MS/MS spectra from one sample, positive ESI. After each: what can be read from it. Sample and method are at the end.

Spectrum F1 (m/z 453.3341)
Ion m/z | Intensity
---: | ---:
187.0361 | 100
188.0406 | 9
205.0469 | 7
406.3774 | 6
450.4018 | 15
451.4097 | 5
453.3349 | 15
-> Ion formula probably C28H46NaO3+. This ion alone may not settle the call. Eluted at 10.7 min.
Peak formulas, by exact mass: m/z 187.0361 C9H8NaO3+; m/z 453.3349 precursor

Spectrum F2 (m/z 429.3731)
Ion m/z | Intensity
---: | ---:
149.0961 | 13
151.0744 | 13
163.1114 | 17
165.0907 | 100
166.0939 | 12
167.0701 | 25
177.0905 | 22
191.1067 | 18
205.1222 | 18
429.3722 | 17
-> Ion formula probably C29H49O2+. Eluted at 10.7 min.
Peak formulas, by exact mass: m/z 149.0961 C10H13O+; m/z 151.0744 C9H11O2+; m/z 163.1114 C11H15O+; m/z 165.0907 C10H13O2+; m/z 177.0905 C11H13O2+; m/z 191.1067 C12H15O2+; m/z 205.1222 C13H17O2+; m/z 429.3722 precursor
Ranked candidates: Cc1c(C)c2c(c(C)c1O)C=CC(C)(CCCC(C)CCCC(C)CCCC(C)C)O2 as [M+H]+, p=0.30; Tocopherylquinone, CC1=C(C)C(=O)C(CCC(C)(O)CCCC(C)CCCC(C)CCCC(C)C)=C(C)C1=O as [M+H-H2O]+, p=0.07; something else, p=0.63

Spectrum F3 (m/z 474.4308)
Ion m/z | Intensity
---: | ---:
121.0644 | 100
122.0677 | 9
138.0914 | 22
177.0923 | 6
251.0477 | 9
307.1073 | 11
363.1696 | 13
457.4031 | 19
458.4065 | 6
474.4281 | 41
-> Tentatively CCCCCCCCCCCCCCCCCCCCCCC(=O)NCCc1ccc(O)cc1 or a related isomer (C31H55NO2, [M+H]+). This structure is predicted, not taken from a compound database. Eluted at 10.5 min.
Peak formulas, by exact mass: m/z 121.0644 C8H9O+; m/z 138.0914 C8H12NO+; m/z 457.4031 C31H53O2+ (loss of NH3); m/z 474.4281 precursor
Ranked candidates for C31H55NO2 [M+H]+: CCCCCCCCCCCCCCCCCCCCCCC(=O)NCCc1ccc(O)cc1 (in silico), p=0.59; something else, p=0.41

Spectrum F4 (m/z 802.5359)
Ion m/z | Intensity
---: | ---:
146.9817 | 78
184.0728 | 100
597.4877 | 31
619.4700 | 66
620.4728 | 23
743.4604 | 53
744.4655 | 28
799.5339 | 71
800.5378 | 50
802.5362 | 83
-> Ion formula probably C44H78NNaO8P+. Likely class: Glycerophospholipids. Eluted at 10.5 min.
Peak formulas, by exact mass: m/z 146.9817 C2H5NaO4P+; m/z 597.4877 C39H65O4+; m/z 743.4604 C41H69NaO8P+ (loss of C3H9N); m/z 802.5362 precursor

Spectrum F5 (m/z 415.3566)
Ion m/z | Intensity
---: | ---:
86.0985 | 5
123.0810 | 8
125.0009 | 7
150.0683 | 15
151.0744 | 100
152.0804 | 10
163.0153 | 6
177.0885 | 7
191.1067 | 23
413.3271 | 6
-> Composition C28H47O2+; not identified further. This scan alone may not settle the call. Eluted at 10.5 min.
Peak formulas, by exact mass: m/z 123.0810 C8H11O+; m/z 150.0683 C9H10O2+•; m/z 151.0744 C9H11O2+; m/z 191.1067 C12H15O2+
Ranked candidates for C28H46O2 [M+H]+: CC(C)=CCCC(C)CCCC(C)CCCC1(C)CCc2cc(O)c(C)c(C)c2O1, p=0.14; CC(C)=CCCC(C)CCCC(C)CCCC1(C)CCc2c(C)c(O)cc(C)c2O1, p=0.06; something else, p=0.80

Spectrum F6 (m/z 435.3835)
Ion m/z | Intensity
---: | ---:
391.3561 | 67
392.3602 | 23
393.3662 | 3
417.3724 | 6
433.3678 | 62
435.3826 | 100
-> Ion formula probably C28H51O3+. Eluted at 10.4 min.

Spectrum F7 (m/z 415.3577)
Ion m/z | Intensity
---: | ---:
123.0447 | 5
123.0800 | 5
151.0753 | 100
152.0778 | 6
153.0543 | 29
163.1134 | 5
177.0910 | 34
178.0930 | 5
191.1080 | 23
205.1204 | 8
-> Composition C28H47O2+; not identified further. This scan alone may not settle the call. Eluted at 10.4 min.
Peak formulas, by exact mass: m/z 123.0447 C7H7O2+; m/z 123.0800 C8H11O+; m/z 151.0753 C9H11O2+; m/z 177.0910 C11H13O2+
Ranked candidates for C28H46O2 [M+H]+: CC(C)=CCCC(C)CCCC(C)CCCC1(C)CCc2cc(O)c(C)c(C)c2O1, p=0.14; CC(C)=CCCC(C)CCCC(C)CCCC1(C)CCc2c(C)c(O)cc(C)c2O1, p=0.06; something else, p=0.80

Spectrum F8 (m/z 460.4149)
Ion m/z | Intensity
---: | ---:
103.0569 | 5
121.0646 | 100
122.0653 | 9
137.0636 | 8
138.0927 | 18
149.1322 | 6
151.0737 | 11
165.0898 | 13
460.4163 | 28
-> Tentative formulas, best first: C30H54NO2+, score 0.36. By mass alone: 149.1322 C11H17+, 121.0646 C8H9O+. Eluted at 10.3 min.

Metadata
Source given for the study: food metagenome
Acquired on: maXis
Sample: material: food; method: C18 reverse phase, positive ESI, maXis Impact HD; extract: ethanol-water
Title: GFOP - Food - Plate1-26;28
